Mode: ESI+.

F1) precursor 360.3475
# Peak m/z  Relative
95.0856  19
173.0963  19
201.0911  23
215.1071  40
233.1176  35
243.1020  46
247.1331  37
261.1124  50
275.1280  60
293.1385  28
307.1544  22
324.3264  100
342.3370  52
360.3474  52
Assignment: C21H46NO3+; most likely C21H45NO3 as [M+H]+. No structure assigned. Much of the strong signal is not assigned to this ion. Eluted at 6.5 min.

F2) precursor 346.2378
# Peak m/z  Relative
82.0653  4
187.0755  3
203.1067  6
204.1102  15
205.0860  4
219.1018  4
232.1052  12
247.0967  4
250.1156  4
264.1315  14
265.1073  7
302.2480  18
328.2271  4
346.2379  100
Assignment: Composition C21H32NO3+; not identified further. Eluted at 7.1 min.

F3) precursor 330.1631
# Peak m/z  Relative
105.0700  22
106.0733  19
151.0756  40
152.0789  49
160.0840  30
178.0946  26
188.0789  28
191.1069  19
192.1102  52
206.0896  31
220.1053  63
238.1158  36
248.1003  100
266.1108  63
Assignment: By mass alone: 105.0700 C8H9+. Eluted at 7.4 min.

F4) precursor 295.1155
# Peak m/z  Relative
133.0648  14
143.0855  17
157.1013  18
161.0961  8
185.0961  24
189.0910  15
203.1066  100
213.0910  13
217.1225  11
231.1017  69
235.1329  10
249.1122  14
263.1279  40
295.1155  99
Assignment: Composition C13H20NaO6+; not identified further. This ion alone may not settle the call. Eluted at 7.5 min.

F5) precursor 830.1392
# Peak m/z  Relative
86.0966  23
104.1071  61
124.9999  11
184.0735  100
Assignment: By mass alone: 104.1071 C5H14NO+, 86.0966 C5H12N+. Eluted at 8.5 min.

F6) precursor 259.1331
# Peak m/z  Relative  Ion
157.1014  11  C12H13+
169.1014  10  C13H13+ loss of C3H6O3
171.1169  13  C13H15+ loss of C3H4O3
181.1009  9  C14H13+ loss of C2H6O3
185.0965  16  C13H13O+ loss of C3H6O2
185.1324  10  C14H17+ loss of C2H2O3
195.1171  19  C15H15+ loss of CH2O2 + H2O
199.1118  24  C14H15O+ loss of C2H4O2
213.1276  44  C15H17O+ loss of CH2O2
217.1357  33
223.1123  11  C16H15O+ loss of 2 H2O
231.1381  17  C15H19O2+ loss of CO
241.1215  50
259.1324  100  C16H19O3+ (precursor)
Assignment: Composition C16H19O3+; not identified further. Eluted at 8.6 min.

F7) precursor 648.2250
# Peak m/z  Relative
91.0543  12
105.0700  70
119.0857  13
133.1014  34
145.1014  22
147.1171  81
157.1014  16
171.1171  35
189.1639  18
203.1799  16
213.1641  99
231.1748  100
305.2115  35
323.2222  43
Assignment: By mass alone: 171.1171 C13H15+, 157.1014 C12H13+, 147.1171 C11H15+, 145.1014 C11H13+, 133.1014 C10H13+, 119.0857 C9H11+, 105.0700 C8H9+, 91.0543 C7H7+. Formula candidates: C26H38N3O16+ (score 0.30, explains 100%). Eluted at 8.7 min.

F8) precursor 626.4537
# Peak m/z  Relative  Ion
79.0546  10  C6H7+
91.0544  9  C7H7+
93.0701  15  C7H9+
98.0964  17  C6H12N+
104.1072  23  C5H14NO+
105.0703  8  C8H9+
119.0859  9  C9H11+
138.0914  9  C8H12NO+
184.0733  19  C9H12O4+•
222.1862  10  C14H24NO+
279.2433  10  C17H31N2O+
546.3494  12
590.4332  22  C37H56N3O3+ loss of 2 H2O
608.4434  100  C37H58N3O4+ loss of H2O
Assignment: Tentative composition C37H60N3O5+. Eluted at 8.7 min.
Candidates for C37H59N3O5 [M+H]+, with the chance of each: CCCCCC1C=CC(CCCCCC(C(=O)O)C(O)C2C=CC3C(Cc4ccnc(N)c4)C(CNCC)CC3(O)C2)C(O)C1 (0.14); CCCCCC1C=CC(CCCCCC(C(=O)O)C(O)CCC2(O)CC(CC3=CCNC(N)=C3)CC2Cc2ccc[nH]2)C(O)C1 (0.06); none of these (0.80)

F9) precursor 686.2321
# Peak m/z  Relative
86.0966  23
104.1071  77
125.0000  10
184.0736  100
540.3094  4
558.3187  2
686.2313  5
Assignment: By mass alone: 104.1071 C5H14NO+, 86.0966 C5H12N+. Eluted at 9.1 min.

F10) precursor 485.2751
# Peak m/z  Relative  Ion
81.0702  36  C6H9+
91.0544  68  C7H7+
93.0700  45  C7H9+
105.0701  60  C8H9+
119.0857  60  C9H11+
121.1013  56  C9H13+
131.0858  64  C10H11+
133.1014  100  C10H13+
135.1169  35  C10H15+
145.1014  48  C11H13+
147.1170  78  C11H15+
171.1171  47  C13H15+
213.1642  77  C16H21+
231.1749  42  C16H23O+
Assignment: A weak lead: MGMG 16:4, C25H40O9, [M+H]+. Eluted at 9.3 min.

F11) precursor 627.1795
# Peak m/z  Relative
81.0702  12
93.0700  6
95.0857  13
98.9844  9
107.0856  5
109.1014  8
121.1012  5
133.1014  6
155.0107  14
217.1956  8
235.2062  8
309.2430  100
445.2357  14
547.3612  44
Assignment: By mass alone: 133.1014 C10H13+, 121.1012 C9H13+, 109.1014 C8H13+, 95.0857 C7H11+, 93.0700 C7H9+, 81.0702 C6H9+. Eluted at 9.4 min.

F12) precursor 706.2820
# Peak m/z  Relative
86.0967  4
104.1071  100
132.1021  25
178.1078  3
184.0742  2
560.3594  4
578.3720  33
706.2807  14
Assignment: By mass alone: 132.1021 C6H14NO2+, 104.1071 C5H14NO+. Eluted at 9.7 min.

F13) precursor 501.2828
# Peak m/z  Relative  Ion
98.9843  9  H4O4P+
117.0548  100  C5H9O3+
155.0106  14  C3H8O5P+
173.0212  5  C3H10O6P+
197.0211  5  C5H10O6P+
253.0474  7  C8H14O7P+
311.2585  5  C19H35O3+
329.2691  22  C19H37O4+
Assignment: A weak lead: LPG 16:0;O, C22H45O10P, [M+H]+. Eluted at 9.8 min.

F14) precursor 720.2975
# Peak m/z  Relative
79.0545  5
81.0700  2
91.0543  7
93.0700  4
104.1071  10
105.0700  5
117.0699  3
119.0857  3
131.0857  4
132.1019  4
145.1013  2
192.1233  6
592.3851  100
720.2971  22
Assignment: By mass alone: 104.1071 C5H14NO+, 91.0543 C7H7+, 79.0545 C6H7+. Eluted at 9.8 min.

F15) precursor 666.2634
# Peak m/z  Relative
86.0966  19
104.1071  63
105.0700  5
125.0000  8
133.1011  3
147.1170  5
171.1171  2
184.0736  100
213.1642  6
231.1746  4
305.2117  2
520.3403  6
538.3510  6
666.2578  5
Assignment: By mass alone: 147.1170 C11H15+, 105.0700 C8H9+, 104.1071 C5H14NO+, 86.0966 C5H12N+. Eluted at 9.8 min.

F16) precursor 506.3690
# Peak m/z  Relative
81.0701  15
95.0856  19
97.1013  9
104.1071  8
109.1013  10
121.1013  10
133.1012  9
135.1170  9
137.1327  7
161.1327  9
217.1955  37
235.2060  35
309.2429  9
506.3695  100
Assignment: Formula candidates: C26H52NO8+ (score 0.74, explains 92%). Assuming C26H52NO8+: assigned ions: 235.2060 C16H27O+, 217.1955 C16H25+, 161.1327 C12H17+, 137.1327 C10H17+, 135.1170 C10H15+, 133.1012 C10H13+, 121.1013 C9H13+, 109.1013 C8H13+, 97.1013 C7H13+, 95.0856 C7H11+, 81.0701 C6H9+. Eluted at 10.0 min.

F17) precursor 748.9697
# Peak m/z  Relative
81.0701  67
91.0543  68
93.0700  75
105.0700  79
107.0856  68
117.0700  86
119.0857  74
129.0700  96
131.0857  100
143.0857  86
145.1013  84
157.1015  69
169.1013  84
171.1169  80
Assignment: By mass alone: 171.1169 C13H15+, 169.1013 C13H13+, 157.1015 C12H13+, 145.1013 C11H13+, 143.0857 C11H11+, 131.0857 C10H11+, 129.0700 C10H9+, 119.0857 C9H11+, 117.0700 C9H9+, 107.0856 C8H11+, 105.0700 C8H9+, 93.0700 C7H9+, 91.0543 C7H7+, 81.0701 C6H9+. Eluted at 10.3 min.

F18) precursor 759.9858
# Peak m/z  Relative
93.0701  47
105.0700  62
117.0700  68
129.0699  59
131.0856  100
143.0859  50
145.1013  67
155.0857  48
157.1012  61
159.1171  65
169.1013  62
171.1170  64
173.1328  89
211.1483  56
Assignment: By mass alone: 173.1328 C13H17+, 171.1170 C13H15+, 169.1013 C13H13+, 159.1171 C12H15+, 157.1012 C12H13+, 155.0857 C12H11+, 145.1013 C11H13+, 143.0859 C11H11+, 131.0856 C10H11+, 129.0699 C10H9+, 117.0700 C9H9+, 105.0700 C8H9+, 93.0701 C7H9+. Eluted at 10.5 min.

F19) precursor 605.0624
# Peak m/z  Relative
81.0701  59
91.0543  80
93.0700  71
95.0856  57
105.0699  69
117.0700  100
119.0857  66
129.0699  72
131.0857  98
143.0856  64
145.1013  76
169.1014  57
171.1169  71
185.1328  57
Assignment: Formula candidates: C22H21O20+ (score 0.88, explains 100%). If right, neutral C22H20O20, [M+H]+. Assuming C22H21O20+: fragments: 185.1328 C14H17+, 171.1169 C13H15+, 169.1014 C13H13+, 145.1013 C11H13+, 143.0856 C11H11+, 131.0857 C10H11+, 129.0699 C10H9+, 119.0857 C9H11+, 117.0700 C9H9+, 105.0699 C8H9+, 95.0856 C7H11+, 93.0700 C7H9+, 91.0543 C7H7+, 81.0701 C6H9+. Eluted at 10.6 min.

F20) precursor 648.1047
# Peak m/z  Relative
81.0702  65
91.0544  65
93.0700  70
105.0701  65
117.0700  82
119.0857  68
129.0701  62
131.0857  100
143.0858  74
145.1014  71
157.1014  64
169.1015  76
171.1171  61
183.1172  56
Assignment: Formula candidates: C24H26NO20+ (score 0.75, explains 100%). Assuming C24H26NO20+: fragments: 183.1172 C14H15+, 171.1171 C13H15+, 169.1015 C13H13+, 157.1014 C12H13+, 145.1014 C11H13+, 143.0858 C11H11+, 131.0857 C10H11+, 129.0701 C10H9+, 119.0857 C9H11+, 117.0700 C9H9+, 105.0701 C8H9+, 93.0700 C7H9+, 91.0544 C7H7+, 81.0702 C6H9+. Eluted at 10.7 min.

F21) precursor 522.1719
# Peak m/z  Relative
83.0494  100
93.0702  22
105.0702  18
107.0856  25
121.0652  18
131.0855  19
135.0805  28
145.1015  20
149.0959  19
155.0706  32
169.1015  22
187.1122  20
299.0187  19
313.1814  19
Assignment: By mass alone: 169.1015 C13H13+, 155.0706 C8H11O3+, 149.0959 C10H13O+, 145.1015 C11H13+, 135.0805 C9H11O+, 131.0855 C10H11+, 121.0652 C8H9O+, 107.0856 C8H11+, 105.0702 C8H9+, 93.0702 C7H9+, 83.0494 C5H7O+. Formula candidates: C23H28N3O11+ (score 0.43, explains 95%). Eluted at 10.8 min.

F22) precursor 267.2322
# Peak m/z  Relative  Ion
81.0700  63  C6H9+
83.0858  38  C6H11+
95.0857  67  C7H11+
97.1013  29  C7H13+
99.0442  57  C5H7O2+
109.1014  51  C8H13+
119.0857  39  C9H11+
121.1013  30  C9H13+
133.1013  38  C10H13+
135.1170  32  C10H15+
147.1169  29
217.1957  72  C16H25+ loss of CH6O2
235.2058  50  C16H27O+ loss of CH4O
267.2325  100  C17H31O2+ (precursor)
Assignment: Composition C17H31O2+; not identified further. Eluted at 11.1 min.

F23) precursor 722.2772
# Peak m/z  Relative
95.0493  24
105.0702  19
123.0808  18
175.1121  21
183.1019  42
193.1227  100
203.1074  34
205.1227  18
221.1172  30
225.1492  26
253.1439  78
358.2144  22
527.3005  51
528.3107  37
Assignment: By mass alone: 123.0808 C8H11O+, 105.0702 C8H9+, 95.0493 C6H7O+. Eluted at 11.3 min.

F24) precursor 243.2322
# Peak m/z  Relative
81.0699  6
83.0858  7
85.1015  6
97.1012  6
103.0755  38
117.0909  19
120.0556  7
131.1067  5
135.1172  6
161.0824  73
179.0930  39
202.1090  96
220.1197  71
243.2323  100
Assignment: C15H31O2+; most likely C15H30O2 as [M+H]+. No structure assigned. Much of the strong signal is not assigned to this ion. Eluted at 11.7 min.

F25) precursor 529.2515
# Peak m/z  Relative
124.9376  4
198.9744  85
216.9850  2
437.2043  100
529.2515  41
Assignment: Formula candidates: C23H37N4O10+ (score 0.19, explains 92%); C23H47O7P2S+ (score 0.18, explains 100%); C26H38N2NaO8+ (score 0.10, explains 92%). Eluted at 13.1 min.

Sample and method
Source given for the study: environmental samples
MS platform: Q Exactive
Method: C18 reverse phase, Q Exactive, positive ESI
Extract: solid phase extraction (PPL), methanol
Material: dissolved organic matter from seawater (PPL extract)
Dataset: Lab ETNP 2017 and 2018
Tags: DOM, marine metabolomes
